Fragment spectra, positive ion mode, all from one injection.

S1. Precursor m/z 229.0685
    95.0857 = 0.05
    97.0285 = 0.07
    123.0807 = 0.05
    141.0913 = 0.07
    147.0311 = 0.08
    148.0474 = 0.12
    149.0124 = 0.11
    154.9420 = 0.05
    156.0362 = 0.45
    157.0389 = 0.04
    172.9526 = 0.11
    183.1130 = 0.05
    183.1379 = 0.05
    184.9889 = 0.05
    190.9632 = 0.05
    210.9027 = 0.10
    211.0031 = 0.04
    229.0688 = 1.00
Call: Ion formula probably C8H14NaO6+. A better scan would help confirm this. Elutes at 6.1 min.

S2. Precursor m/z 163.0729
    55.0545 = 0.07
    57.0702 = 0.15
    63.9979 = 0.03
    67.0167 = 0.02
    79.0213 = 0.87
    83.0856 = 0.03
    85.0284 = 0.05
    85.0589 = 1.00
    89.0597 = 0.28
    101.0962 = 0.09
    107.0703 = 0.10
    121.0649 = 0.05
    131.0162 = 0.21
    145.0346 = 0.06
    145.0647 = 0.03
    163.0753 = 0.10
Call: Likely formula C10H10O2 ([M+H]+, ion C10H11O2+). Much of the strong signal is not assigned to this ion. Elutes at 6.1 min.

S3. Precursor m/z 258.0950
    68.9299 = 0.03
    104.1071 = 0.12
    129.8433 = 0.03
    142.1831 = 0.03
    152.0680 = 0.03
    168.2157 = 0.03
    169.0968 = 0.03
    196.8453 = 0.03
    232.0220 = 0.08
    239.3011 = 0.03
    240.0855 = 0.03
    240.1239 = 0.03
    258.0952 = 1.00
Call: Ion formula C9H17NNaO6+; adduct and structure open. Another ion of the same compound would help confirm this. Elutes at 6.1 min.

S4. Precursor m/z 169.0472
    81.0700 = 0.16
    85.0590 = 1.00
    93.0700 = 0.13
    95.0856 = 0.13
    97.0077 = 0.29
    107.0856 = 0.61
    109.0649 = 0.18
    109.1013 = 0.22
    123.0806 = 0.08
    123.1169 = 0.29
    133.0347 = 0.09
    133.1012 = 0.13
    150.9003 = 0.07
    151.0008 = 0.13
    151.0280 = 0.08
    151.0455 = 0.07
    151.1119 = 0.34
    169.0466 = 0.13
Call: Ion formula probably C6H10NaO4+. Much of the strong signal is not assigned to this ion. Elutes at 6.2 min.

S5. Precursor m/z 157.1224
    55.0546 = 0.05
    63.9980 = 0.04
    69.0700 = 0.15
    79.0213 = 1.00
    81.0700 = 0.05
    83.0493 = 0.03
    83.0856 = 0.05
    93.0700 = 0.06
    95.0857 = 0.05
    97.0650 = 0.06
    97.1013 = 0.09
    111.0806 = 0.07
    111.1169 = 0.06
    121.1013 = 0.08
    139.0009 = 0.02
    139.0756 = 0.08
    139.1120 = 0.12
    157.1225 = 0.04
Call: Likely formula C9H16O2 ([M+H]+, ion C9H17O2+). Much of the strong signal is not assigned to this ion. Elutes at 6.2 min.

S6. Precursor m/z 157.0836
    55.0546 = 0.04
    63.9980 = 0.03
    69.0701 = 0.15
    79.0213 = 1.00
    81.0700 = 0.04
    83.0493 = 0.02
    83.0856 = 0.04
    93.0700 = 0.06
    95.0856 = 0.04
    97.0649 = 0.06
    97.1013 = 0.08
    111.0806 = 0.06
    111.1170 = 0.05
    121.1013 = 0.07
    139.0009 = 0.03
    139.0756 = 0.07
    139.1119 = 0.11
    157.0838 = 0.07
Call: Ion formula probably C6H14NaO3+. Much of the strong signal is not assigned to this ion. Elutes at 6.2 min.

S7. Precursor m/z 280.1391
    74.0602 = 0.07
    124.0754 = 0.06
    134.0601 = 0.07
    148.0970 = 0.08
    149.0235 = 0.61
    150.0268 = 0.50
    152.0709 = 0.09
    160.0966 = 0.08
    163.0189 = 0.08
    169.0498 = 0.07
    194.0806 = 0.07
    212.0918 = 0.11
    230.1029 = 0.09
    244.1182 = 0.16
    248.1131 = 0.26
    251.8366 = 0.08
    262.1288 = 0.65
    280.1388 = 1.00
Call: Likely formula C11H21NO7 ([M+H]+, ion C11H22NO7+). Elutes at 6.2 min.
Peaks:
  74.0602 C3H8NO+
  124.0754 C7H10NO+
  134.0601 C8H8NO+
  148.0970 C6H14NO3+
  149.0235 C8H5O3+
  152.0709 C8H10NO2+
  160.0966 C7H14NO3+
  169.0498 C8H9O4+
  194.0806 C10H12NO3+ loss of CH10O4
  212.0918 C10H14NO4+ loss of CH8O3
  230.1029 C10H16NO5+ loss of CH6O2
  244.1182 C11H18NO5+ loss of 2 H2O
  248.1131 C10H18NO6+ loss of CH4O
  262.1288 C11H20NO6+ loss of H2O
  280.1388 precursor

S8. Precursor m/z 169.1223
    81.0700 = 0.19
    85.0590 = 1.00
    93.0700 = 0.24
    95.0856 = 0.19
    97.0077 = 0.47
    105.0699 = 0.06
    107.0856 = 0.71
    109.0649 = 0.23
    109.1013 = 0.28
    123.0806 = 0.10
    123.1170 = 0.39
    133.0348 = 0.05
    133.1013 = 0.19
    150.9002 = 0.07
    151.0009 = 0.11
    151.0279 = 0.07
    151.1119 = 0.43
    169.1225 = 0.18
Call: Likely formula C10H16O2 ([M+H]+, ion C10H17O2+). Elutes at 6.2 min.
Peaks:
  81.0700 C6H9+ loss of C4H8O2
  93.0700 C7H9+ loss of C3H8O2
  95.0856 C7H11+ loss of C3H6O2
  105.0699 C8H9+ loss of C2H8O2
  107.0856 C8H11+ loss of C2H6O2
  109.0649 C7H9O+ loss of C3H8O
  109.1013 C8H13+ loss of C2H4O2
  123.0806 C8H11O+ loss of C2H6O
  123.1170 C9H15+ loss of CH2O2
  133.1013 C10H13+ loss of 2 H2O
  151.1119 C10H15O+ loss of H2O
  169.1225 precursor

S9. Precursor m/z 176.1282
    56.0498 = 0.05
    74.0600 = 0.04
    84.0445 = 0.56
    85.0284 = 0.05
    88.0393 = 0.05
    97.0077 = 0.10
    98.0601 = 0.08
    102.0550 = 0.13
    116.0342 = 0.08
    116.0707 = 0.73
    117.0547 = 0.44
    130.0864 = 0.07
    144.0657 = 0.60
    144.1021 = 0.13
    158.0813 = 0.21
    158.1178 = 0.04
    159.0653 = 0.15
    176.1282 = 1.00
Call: Likely formula C8H17NO3 ([M+H]+, ion C8H18NO3+). Elutes at 6.2 min.
Peaks:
  56.0498 C3H6N+
  74.0600 C3H8NO+
  84.0445 C4H6NO+ loss of C4H12O2
  85.0284 C4H5O2+ loss of C4H13NO
  88.0393 C3H6NO2+ loss of C5H12O
  98.0601 C5H8NO+ loss of C3H10O2
  102.0550 C4H8NO2+ loss of C4H10O
  116.0707 C5H10NO2+ loss of C3H8O
  117.0547 C5H9O3+ loss of C3H9N
  130.0864 C6H12NO2+ loss of C2H6O
  144.1021 C7H14NO2+ loss of CH4O
  158.1178 C8H16NO2+ loss of H2O
  176.1282 precursor

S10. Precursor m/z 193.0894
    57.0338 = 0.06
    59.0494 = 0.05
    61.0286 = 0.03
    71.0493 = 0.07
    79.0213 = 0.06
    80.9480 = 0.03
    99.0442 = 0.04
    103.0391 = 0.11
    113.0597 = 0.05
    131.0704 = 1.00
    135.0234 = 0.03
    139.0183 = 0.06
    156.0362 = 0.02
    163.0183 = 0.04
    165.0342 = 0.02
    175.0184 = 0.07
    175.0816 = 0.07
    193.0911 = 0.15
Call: Ion formula probably C8H17O3S+. Elutes at 6.2 min.
Peaks:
  57.0338 C3H5O+
  59.0494 C3H7O+
  71.0493 C4H7O+
  79.0213 C2H7OS+
  103.0391 C4H7O3+ loss of C4H10S
  113.0597 C6H9O2+ loss of C2H8OS
  131.0704 C6H11O3+ loss of C2H6S
  193.0911 precursor

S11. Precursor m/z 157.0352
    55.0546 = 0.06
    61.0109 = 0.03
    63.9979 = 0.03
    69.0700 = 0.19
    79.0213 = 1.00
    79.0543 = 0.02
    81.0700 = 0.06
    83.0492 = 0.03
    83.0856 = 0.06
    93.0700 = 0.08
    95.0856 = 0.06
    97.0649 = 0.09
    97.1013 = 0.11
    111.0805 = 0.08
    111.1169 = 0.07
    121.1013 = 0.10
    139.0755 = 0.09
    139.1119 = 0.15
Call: Ion formula probably C4H13O2S2+. Elutes at 6.2 min.
Peaks:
  55.0546 C4H7+
  79.0213 C2H7OS+ loss of C2H6OS

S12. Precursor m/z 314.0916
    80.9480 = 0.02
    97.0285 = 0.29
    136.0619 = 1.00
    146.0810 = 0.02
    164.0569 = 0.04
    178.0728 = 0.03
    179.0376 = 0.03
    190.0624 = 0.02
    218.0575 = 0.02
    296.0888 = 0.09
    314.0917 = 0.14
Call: Likely 5'-Deoxy-5'-(methylsulfinyl)adenosine, C[S+]([O-])CC1OC(n2cnc3c(N)ncnc32)C(O)C1O (C11H15N5O4S, [M+H]+). Class: 5'-deoxyribonucleosides. Elutes at 6.3 min.
Chance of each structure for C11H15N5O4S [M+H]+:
  5'-Deoxy-5'-(methylsulfinyl)adenosine, C[S+]([O-])CC1OC(n2cnc3c(N)ncnc32)C(O)C1O 0.71
  something else 0.29
Peaks:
  97.0285 C5H5O2+
  136.0619 C5H6N5+ protonated adenine
  314.0917 precursor

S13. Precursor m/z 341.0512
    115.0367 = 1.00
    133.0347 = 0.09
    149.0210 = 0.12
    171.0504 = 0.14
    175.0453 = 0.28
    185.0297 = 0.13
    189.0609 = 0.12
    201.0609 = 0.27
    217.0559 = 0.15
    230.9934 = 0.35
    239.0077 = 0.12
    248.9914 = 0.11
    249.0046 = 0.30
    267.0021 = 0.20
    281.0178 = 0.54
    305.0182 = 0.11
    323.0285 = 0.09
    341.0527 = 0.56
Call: Ion formula probably C9H18NaO10S+. Elutes at 6.3 min.
Peaks:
  115.0367 C3H8NaO3+
  171.0504 C4H11O7+
  185.0297 C4H9O8+
  201.0609 C5H13O8+
  217.0559 C5H13O9+
  248.9914 C4H9O10S+ loss of C5H9Na
  249.0046 C6H10NaO7S+ loss of C3H8O3
  341.0527 precursor

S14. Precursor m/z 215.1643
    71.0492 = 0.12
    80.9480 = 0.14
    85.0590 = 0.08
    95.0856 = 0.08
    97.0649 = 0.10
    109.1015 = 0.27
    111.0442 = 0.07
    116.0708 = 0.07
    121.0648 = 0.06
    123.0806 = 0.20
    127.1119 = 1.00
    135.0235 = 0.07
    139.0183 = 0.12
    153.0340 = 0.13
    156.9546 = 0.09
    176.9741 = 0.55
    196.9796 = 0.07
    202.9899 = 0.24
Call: Likely formula C12H22O3 ([M+H]+, ion C12H23O3+). Elutes at 6.3 min.
Peaks:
  71.0492 C4H7O+
  95.0856 C7H11+
  97.0649 C6H9O+
  109.1015 C8H13+
  111.0442 C6H7O2+
  127.1119 C8H15O+ loss of C4H8O2

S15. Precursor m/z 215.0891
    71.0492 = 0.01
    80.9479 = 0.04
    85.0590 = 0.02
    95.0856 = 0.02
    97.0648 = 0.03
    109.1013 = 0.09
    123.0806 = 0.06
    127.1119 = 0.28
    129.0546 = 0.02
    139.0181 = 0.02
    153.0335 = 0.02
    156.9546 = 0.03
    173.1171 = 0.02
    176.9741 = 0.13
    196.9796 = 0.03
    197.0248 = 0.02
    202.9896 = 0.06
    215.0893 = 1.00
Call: Likely formula C8H16O5 ([M+Na]+, ion C8H16NaO5+). A better scan would help confirm this. Elutes at 6.3 min.
Peaks:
  71.0492 C4H7O+
  95.0856 C7H11+
  97.0648 C6H9O+
  123.0806 C8H11O+ loss of H5NaO4
  129.0546 C6H9O3+ loss of C2H7NaO2
  215.0893 precursor

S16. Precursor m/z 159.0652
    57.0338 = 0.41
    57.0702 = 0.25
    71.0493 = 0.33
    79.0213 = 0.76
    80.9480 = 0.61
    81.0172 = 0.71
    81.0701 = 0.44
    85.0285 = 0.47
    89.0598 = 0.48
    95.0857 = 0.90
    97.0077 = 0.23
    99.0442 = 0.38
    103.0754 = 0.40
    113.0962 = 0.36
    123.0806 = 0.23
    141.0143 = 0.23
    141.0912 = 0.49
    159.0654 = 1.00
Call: Likely formula C7H10O4 ([M+H]+, ion C7H11O4+). Elutes at 6.3 min.

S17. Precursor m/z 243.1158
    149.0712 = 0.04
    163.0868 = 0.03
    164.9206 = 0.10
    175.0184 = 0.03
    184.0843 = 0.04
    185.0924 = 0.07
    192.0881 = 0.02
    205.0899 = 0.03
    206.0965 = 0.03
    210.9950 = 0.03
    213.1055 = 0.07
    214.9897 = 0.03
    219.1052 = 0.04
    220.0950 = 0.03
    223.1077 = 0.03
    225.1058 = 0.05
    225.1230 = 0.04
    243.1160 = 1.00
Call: Precursor loses H2O to 225.1058, CH2O to 213.1055. Elutes at 6.3 min.

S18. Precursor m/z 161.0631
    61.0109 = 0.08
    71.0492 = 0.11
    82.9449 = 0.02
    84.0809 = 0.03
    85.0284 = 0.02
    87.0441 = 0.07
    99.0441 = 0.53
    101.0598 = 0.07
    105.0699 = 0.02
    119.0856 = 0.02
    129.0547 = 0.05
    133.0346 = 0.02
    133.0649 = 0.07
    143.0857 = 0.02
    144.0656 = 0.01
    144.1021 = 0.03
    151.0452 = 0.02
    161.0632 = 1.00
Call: Ion formula probably C7H13O2S+. The call may need more than this one scan. Elutes at 6.3 min.
Peaks:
  61.0109 C2H5S+
  71.0492 C4H7O+ loss of C3H6OS
  87.0441 C4H7O2+ loss of C3H6S
  99.0441 C5H7O2+ loss of C2H6S
  101.0598 C5H9O2+ loss of C2H4S
  161.0632 precursor

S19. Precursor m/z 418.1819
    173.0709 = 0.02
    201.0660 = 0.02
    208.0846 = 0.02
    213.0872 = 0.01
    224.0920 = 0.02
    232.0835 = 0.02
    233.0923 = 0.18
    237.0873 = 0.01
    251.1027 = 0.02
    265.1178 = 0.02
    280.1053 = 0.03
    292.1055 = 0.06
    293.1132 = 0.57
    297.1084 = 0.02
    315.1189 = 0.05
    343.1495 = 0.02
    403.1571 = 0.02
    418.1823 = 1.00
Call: Candidate ion formulas, none certain: C17H28N3O9+ (79% of fragment height). Elutes at 6.3 min.

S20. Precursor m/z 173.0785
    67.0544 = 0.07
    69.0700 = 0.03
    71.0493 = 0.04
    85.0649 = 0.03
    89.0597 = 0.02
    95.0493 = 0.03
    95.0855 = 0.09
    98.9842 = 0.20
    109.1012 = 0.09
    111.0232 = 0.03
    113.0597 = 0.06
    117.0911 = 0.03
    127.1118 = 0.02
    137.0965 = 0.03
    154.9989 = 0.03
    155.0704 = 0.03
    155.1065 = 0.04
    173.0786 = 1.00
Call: Ion formula probably C6H14NaO4+. Elutes at 6.3 min.

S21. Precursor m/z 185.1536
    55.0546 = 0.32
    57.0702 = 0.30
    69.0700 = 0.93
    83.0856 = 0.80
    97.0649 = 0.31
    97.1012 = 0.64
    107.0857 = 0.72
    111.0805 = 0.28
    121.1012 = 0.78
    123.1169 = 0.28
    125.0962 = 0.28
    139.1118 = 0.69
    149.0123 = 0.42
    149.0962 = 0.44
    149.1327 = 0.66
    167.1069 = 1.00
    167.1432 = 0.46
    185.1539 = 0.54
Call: Ion formula C11H21O2+; adduct and structure open. Elutes at 6.3 min.
Peaks:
  55.0546 C4H7+
  57.0702 C4H9+
  69.0700 C5H9+
  83.0856 C6H11+
  97.0649 C6H9O+ loss of C5H12O
  97.1012 C7H13+ loss of C4H8O2
  107.0857 C8H11+ loss of C3H10O2
  111.0805 C7H11O+ loss of C4H10O
  121.1012 C9H13+ loss of C2H8O2
  123.1169 C9H15+ loss of C2H6O2
  125.0962 C8H13O+ loss of C3H8O
  139.1118 C9H15O+ loss of C2H6O
  149.1327 C11H17+ loss of 2 H2O
  167.1432 C11H19O+ loss of H2O
  185.1539 precursor

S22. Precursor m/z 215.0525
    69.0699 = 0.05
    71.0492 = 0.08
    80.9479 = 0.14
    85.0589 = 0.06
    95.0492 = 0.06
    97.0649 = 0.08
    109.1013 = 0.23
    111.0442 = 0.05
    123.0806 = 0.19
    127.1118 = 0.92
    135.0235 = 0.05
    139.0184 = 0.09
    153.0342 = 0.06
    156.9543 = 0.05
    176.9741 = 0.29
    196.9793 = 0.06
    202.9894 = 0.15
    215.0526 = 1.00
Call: Likely formula C7H12O6 ([M+Na]+, ion C7H12NaO6+). Elutes at 6.3 min.

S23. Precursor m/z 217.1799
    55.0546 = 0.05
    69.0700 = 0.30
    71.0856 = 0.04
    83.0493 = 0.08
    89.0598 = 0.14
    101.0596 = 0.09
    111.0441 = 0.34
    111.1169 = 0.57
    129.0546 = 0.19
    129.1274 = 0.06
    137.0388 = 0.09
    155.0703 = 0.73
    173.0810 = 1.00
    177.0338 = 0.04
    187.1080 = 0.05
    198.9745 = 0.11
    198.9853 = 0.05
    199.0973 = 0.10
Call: Likely formula C12H24O3 ([M+H]+, ion C12H25O3+). Elutes at 6.3 min.

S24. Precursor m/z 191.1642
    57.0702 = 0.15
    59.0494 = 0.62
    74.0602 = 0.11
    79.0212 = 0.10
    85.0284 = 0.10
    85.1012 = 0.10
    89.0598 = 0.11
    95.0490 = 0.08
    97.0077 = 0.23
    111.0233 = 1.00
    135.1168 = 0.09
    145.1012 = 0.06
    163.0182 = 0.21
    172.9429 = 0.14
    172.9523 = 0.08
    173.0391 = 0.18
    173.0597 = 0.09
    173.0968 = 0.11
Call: Likely formula C10H22O3 ([M+H]+, ion C10H23O3+). Elutes at 6.4 min.

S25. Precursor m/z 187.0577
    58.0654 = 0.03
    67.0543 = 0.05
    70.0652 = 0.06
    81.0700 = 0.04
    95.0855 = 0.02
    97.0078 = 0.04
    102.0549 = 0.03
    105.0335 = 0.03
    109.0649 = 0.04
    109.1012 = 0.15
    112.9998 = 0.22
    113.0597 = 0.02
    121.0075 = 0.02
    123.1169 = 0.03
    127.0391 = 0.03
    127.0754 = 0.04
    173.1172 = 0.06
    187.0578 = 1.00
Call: Unassigned. Elutes at 6.4 min.

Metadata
Source given for the study: environmental samples
Method: laboratory 24
Extract: PPL solid-phase extraction
Material: algae extract 45% in marine DOM
Dataset: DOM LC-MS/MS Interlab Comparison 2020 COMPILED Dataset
